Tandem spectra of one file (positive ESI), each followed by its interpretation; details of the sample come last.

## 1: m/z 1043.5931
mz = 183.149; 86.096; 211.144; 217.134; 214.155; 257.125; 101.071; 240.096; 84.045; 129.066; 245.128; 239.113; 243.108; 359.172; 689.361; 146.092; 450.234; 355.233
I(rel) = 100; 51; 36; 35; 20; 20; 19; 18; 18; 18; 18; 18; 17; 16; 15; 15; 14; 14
Small ions: 101.071 C4H9N2O+, 86.096 C5H12N+, 84.045 C4H6NO+. Commonly read as 86.096 (leucine or isoleucine immonium), 84.045 (glutamate or glutamine fragment), though other structures fit. It comes off at 3.2 min.

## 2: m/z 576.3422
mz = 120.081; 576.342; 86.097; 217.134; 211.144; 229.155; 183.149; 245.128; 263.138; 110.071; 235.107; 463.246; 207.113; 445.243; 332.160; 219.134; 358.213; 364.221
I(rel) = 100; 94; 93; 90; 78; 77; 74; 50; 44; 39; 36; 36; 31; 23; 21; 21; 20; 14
annotation = C8H10N+; precursor; C5H12N+; C13H17N2O+; C11H19N2O2+; C11H21N2O3+; C10H19N2O+; C14H17N2O2+; C14H19N2O3+; C5H8N3+; C12H15N2O3+; -; C11H15N2O2+; C23H33N4O5+; C17H22N3O4+; C9H19N2O4+; C20H28N3O3+; -
Likely formula C29H45N5O7 ([M+H]+, ion C29H46N5O7+). This scan alone may not settle the call. It comes off at 3.2 min.

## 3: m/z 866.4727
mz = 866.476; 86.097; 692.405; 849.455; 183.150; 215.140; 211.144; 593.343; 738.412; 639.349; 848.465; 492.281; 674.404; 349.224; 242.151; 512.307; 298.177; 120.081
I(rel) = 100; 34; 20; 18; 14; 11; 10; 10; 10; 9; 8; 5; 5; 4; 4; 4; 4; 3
annotation = precursor; C5H12N+; -; -; C10H19N2O+; -; C11H19N2O2+; -; -; -; C41H63N9NaO9+; -; -; -; -; -; -; C8H10N+
Likely formula C41H65N9O10 ([M+Na]+, ion C41H65N9NaO10+). Another ion of the same compound would help confirm this. It comes off at 3.1 min.

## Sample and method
Organism or sample type: Zea mays, Bacillus subtilis
Instrument: Q-Exactive
Preparation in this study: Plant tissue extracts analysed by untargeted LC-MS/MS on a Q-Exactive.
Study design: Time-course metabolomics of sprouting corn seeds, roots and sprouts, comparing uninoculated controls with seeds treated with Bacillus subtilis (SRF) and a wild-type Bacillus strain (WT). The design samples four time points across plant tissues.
This injection: time: time point T3; material: seed
Title: Corn Time Laps II
